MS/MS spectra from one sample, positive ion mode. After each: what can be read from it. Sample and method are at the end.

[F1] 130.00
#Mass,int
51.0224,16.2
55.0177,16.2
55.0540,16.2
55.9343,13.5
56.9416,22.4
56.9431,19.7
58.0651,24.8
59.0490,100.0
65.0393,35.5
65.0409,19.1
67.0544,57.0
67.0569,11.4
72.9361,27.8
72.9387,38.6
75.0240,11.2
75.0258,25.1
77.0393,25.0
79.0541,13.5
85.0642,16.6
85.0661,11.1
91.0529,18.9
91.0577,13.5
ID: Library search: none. No confident formula. RT 0.6 min.

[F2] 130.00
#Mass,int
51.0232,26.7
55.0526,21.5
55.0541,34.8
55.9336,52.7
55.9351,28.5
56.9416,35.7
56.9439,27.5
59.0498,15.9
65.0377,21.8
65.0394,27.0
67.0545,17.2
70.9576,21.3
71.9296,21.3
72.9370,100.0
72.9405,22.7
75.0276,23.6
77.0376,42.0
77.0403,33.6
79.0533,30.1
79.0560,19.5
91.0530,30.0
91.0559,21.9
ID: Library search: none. No confident formula. RT 1.9 min.

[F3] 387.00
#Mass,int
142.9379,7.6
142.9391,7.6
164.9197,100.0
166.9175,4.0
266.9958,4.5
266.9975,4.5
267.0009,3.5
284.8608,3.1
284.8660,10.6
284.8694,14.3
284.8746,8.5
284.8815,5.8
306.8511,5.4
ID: Likely inorganic or metal-containing ion. Estimated probability 0.80. RT 0.4 min.

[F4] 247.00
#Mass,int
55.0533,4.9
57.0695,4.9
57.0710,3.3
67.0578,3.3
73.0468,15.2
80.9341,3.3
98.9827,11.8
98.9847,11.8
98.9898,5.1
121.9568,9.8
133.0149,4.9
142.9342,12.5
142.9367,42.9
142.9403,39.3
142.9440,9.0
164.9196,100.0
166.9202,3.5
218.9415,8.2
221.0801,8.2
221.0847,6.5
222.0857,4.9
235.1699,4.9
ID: Likely inorganic or metal-containing ion. This scan alone may not settle the call. Estimated probability 0.78. RT 0.4 min.

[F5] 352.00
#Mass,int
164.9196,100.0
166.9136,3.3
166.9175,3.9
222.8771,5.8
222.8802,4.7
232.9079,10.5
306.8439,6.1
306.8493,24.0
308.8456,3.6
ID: Likely inorganic or metal-containing ion. Estimated probability 0.80. RT 0.3 min.

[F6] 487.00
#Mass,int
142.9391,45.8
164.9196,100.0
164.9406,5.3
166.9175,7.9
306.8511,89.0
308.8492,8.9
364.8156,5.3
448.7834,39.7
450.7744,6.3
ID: Likely inorganic or metal-containing ion. Estimated probability 0.80. RT 0.4 min.

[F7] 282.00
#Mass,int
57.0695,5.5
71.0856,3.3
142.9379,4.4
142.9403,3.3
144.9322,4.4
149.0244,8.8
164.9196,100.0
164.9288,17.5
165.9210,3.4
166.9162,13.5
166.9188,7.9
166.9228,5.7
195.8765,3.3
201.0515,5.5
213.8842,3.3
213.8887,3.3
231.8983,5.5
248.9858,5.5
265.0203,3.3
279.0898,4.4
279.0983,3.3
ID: Likely inorganic or metal-containing ion. Estimated probability 0.80. RT 0.4 min.

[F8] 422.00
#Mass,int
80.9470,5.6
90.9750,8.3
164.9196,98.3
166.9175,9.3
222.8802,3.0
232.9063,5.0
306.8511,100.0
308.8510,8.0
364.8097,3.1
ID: Likely inorganic or metal-containing ion. Estimated probability 0.80. RT 0.3 min.

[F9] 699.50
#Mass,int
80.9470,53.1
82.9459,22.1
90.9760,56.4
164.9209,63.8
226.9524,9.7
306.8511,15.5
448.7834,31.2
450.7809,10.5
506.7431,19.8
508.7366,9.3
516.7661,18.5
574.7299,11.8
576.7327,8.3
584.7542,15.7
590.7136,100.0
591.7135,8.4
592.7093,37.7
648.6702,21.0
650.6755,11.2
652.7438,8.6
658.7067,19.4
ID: Likely inorganic or metal-containing ion. Estimated probability 0.80. RT 0.4 min.

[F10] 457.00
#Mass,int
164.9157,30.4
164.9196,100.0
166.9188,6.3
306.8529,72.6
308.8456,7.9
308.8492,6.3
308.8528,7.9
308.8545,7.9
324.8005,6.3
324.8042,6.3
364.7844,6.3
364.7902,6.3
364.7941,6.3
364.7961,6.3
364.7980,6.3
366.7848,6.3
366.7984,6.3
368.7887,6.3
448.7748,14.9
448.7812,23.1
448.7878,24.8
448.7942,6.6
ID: Likely inorganic or metal-containing ion. Estimated probability 0.80. RT 0.4 min.

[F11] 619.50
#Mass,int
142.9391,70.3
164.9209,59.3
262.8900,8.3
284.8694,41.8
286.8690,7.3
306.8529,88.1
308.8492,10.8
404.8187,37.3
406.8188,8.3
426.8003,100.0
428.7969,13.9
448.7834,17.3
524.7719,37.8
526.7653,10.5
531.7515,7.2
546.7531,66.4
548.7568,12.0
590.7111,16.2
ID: Likely inorganic or metal-containing ion. Estimated probability 0.80. RT 0.4 min.

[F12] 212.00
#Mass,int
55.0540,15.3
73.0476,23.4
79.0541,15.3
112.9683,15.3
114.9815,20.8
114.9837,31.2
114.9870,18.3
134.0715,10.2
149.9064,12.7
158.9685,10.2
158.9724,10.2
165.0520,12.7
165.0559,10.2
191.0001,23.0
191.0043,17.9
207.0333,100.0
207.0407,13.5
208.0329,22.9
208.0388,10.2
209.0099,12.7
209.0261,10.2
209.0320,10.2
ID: Likely iron adduct ion: FeC8H9N2Na+. Estimated probability 0.82. RT 2.0 min.

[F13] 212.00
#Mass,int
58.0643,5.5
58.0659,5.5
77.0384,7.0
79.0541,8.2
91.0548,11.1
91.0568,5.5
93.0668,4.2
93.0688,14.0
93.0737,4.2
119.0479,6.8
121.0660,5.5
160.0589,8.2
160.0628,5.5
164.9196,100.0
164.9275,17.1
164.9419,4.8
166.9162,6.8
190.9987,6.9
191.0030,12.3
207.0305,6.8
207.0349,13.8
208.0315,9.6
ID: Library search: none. No confident formula. By mass alone: 77.0384 C6H5+. RT 0.4 min.

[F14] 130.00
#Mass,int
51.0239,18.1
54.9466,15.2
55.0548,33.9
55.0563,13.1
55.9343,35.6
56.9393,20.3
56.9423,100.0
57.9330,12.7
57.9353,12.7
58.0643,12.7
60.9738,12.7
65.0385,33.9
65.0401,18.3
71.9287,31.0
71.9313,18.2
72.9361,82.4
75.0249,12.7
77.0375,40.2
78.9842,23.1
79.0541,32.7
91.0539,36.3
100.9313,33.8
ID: Likely inorganic or metal-containing ion. This scan alone may not settle the call. Estimated probability 0.78. RT 2.2 min.

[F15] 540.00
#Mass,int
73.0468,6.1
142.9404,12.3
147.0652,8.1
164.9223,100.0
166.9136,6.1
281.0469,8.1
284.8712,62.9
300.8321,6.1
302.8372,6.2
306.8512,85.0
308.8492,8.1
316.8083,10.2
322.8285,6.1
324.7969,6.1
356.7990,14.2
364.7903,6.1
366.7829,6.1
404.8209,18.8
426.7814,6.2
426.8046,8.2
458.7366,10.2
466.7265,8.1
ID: Likely inorganic or metal-containing ion. Estimated probability 0.80. RT 0.4 min.

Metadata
Method: in-house method, reversed-phase LC-HRMS
Run type: blank
MassIVE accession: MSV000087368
